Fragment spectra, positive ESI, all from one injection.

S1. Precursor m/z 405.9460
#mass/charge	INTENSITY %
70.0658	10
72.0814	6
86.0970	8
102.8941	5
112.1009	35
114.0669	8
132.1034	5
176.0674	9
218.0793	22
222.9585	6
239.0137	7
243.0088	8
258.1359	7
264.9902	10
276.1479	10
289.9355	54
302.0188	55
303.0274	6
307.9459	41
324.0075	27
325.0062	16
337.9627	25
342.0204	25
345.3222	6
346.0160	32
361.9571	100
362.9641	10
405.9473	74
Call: Mass differences fit CO2 to 361.9571. Fragments with one fitting formula: 86.0970 C5H12N+, 72.0814 C4H10N+, 70.0658 C4H8N+. No formula scored well. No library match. Eluted at 24 s.

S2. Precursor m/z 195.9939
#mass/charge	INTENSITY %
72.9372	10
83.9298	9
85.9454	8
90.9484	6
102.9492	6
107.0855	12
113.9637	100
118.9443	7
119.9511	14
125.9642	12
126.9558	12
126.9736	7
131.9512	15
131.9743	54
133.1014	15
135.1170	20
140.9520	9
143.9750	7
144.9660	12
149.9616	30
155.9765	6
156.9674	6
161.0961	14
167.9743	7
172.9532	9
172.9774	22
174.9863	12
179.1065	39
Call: Likely inorganic or metal-containing ion. Confidence 0.80. Eluted at 141 s.

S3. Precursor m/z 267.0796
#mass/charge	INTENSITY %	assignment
57.0704	4	C4H9+
58.9956	4
69.0703	4	C5H9+
70.0654	69	C4H8N+
72.0811	5	C4H10N+
73.0293	19	C3H5O2+
76.0396	4
95.0864	6	C7H11+
102.0920	6
106.0651	100	C7H8N+
109.1019	4	C8H13+
115.0875	8	C5H11N2O+
116.0174	16	C4H6NOS+
116.0706	50	C5H10NO2+
118.0666	18
121.0121	6
121.1026	4
123.1175	5	C9H15+
154.1246	20
159.0239	4
164.0534	54	C9H10NS+
164.0703	58	C9H10NO2+
203.8963	5
220.9098	5
221.1667	5
221.9063	12
239.1776	6
267.0804	40	C12H15N2O3S+ precursor
Call: C12H15N2O3S+; most likely C12H14N2O3S as [M+H]+. No structure assigned. Confidence 0.80. Eluted at 147 s.

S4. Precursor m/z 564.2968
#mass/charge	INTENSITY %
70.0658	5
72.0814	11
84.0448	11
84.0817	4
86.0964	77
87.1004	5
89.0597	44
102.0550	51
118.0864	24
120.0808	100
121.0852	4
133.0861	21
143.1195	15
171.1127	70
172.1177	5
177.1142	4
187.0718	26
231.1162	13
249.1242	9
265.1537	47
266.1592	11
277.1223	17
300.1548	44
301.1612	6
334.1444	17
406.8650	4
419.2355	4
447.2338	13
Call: Fragments with one fitting formula: 133.0861 C6H13O3+, 120.0808 C8H10N+, 118.0864 C5H12NO2+, 102.0550 C4H8NO2+, 89.0597 C4H9O2+, 86.0964 C5H12N+, 84.0448 C4H6NO+, 72.0814 C4H10N+. No formula scored well. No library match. Eluted at 145 s.

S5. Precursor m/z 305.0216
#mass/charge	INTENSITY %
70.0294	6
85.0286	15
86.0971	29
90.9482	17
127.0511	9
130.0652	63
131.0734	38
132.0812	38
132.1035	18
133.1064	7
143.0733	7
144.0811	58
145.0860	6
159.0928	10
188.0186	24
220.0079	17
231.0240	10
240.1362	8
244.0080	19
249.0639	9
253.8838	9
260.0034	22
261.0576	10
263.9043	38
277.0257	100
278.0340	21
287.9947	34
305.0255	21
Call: Likely iron adduct ion: FeC12H13N2O4+. Confidence 0.71. Eluted at 44 s.

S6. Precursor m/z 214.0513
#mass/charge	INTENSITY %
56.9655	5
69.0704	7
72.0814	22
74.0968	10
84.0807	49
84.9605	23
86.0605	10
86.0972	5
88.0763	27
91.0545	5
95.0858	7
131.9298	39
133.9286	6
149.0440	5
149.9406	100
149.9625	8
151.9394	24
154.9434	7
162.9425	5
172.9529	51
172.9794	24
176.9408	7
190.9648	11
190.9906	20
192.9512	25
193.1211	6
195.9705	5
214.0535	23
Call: Composition C7H13NNaO3S+; not identified further. This ion alone may not settle the call. Much of the strong signal is not assigned to this ion. Eluted at 57 s.

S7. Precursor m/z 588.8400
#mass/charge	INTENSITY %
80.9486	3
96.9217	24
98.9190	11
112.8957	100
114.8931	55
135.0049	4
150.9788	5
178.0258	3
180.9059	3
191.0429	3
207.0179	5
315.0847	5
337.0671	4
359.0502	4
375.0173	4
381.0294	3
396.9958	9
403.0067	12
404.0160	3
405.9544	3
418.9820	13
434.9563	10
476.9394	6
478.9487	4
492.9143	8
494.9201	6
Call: Likely inorganic or metal-containing ion. Confidence 0.80. Eluted at 18 s.

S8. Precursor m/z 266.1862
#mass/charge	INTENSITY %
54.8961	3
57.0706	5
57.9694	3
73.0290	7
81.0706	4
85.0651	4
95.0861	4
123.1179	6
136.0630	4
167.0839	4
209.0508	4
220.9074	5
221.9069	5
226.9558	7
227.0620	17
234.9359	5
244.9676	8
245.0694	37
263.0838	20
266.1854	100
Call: Fragments with one fitting formula: 95.0861 C7H11+, 85.0651 C5H9O+, 81.0706 C6H9+, 73.0290 C3H5O2+, 57.0706 C4H9+. No formula scored well. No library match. Eluted at 156 s.

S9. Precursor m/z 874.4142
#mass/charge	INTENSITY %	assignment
59.8924	4
70.0654	79	C4H8N+
70.8918	4
77.9111	5
86.0964	100	C5H12N+
119.1253	5
153.0450	6
159.0793	5
171.0775	10
183.1151	8
185.0946	28	C11H11N3+•
187.0739	6
189.1264	5	C13H17O+
199.1107	6	C14H15O+
201.1273	5	C14H17O+
211.0731	7	C10H7N6+
213.0868	74	C9H13N2O4+
214.0937	6	C7H12N5O3+
284.1281	37	C17H18NO3+
312.0402	5
343.1260	7
383.2010	8
401.2031	83
402.2108	19
552.2426	5
Call: C36H60N9O16+; most likely C36H59N9O16 as [M+H]+. No structure assigned. Confidence 0.70. Eluted at 123 s.

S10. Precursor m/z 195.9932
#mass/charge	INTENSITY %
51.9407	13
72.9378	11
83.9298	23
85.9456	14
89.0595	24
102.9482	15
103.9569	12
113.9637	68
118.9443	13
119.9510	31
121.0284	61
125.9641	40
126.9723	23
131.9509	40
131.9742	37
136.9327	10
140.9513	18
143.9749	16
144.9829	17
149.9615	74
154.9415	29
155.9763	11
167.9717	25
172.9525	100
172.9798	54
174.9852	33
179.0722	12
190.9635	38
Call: Likely inorganic or metal-containing ion. Confidence 0.80. Eluted at 33 s.

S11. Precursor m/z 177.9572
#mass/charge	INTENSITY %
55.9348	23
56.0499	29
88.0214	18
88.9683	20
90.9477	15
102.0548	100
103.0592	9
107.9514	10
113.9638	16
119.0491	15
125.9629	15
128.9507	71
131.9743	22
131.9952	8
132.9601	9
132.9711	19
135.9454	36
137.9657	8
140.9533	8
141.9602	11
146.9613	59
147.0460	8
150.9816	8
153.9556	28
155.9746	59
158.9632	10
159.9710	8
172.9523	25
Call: Likely inorganic or metal-containing ion. Confidence 0.80. Eluted at 54 s.

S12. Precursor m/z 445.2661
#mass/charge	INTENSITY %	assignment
52.9350	3
66.9686	3
69.0033	3
70.0658	5	C4H8N+
72.0816	5	C4H10N+
84.0449	4
86.0964	100	C5H12N+
87.1003	3
91.9246	5
102.0557	7	C4H8NO2+
129.1030	4
132.1034	31
157.1351	7
173.0944	3
203.1387	30	C9H19N2O3+
215.1389	54	C10H19N2O3+
216.1442	6
243.1337	55	C11H19N2O4+
244.1172	3
244.1396	6
314.1753	7	C19H24NO3+
315.1751	3
367.8702	3
381.3485	4
Call: C20H37N4O7+; most likely C20H36N4O7 as [M+H]+. No structure assigned. Confidence 0.87. Eluted at 122 s.
Chance of each structure for C20H36N4O7 [M+H]+: CCC(C)C(NC(=O)C(C)NC(=O)C(CCC(=O)O)NC(=O)C(N)CC(C)C)C(=O)O (in silico): 10%; other: 90%

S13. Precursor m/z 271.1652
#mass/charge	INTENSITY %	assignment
55.0550	5	C4H7+
69.0704	6	C5H9+
81.0703	3
83.0606	8	C4H7N2+
83.0861	5	C6H11+
84.0444	28	C4H6NO+
84.9603	5
97.0658	4
97.1010	20	C7H13+
101.0719	17	C4H9N2O+
102.9711	3
109.1019	4	C8H13+
123.1179	4
125.0962	27	C8H13O+
129.0657	26	C5H9N2O2+
130.0499	100	C5H8NO3+
131.0545	6
142.1238	5
147.0762	41	C5H11N2O3+
147.1177	3
165.0931	3
192.9136	18
210.9240	14
220.9073	6
238.9178	4
248.9041	12
266.9136	3
271.1689	14
Call: Probably FA 8:1 amide of glutamine, C13H22N2O4, as [M+H]+. Confidence 0.72. Eluted at 156 s.

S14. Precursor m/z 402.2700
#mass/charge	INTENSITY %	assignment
70.0657	9
72.0814	3
74.0605	5
86.0964	100
89.0595	28	C4H9O2+
133.0869	13
143.1203	4
159.0786	5
245.1888	9
254.1522	8
332.3306	4
Call: Composition C17H40NO9+; not identified further. Likely class: Organooxygen compounds. This scan alone may not settle the call. Confidence 0.96. Eluted at 132 s.

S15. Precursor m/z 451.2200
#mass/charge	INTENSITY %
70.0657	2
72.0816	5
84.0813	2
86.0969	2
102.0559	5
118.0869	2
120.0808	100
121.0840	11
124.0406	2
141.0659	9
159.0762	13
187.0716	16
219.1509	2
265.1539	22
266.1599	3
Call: Fragments with one fitting formula: 159.0762 C6H11N2O3+, 120.0808 C8H10N+, 102.0559 C4H8NO2+, 72.0816 C4H10N+. No formula scored well. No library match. Eluted at 116 s.

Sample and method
Organism: Homo sapiens
Mass spectrometer: Q Exactive
Study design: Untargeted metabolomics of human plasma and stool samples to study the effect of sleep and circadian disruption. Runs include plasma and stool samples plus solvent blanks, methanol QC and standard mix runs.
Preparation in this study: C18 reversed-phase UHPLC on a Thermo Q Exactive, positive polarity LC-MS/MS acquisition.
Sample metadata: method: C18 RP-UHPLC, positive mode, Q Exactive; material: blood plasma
Project: ONR HumanStudy
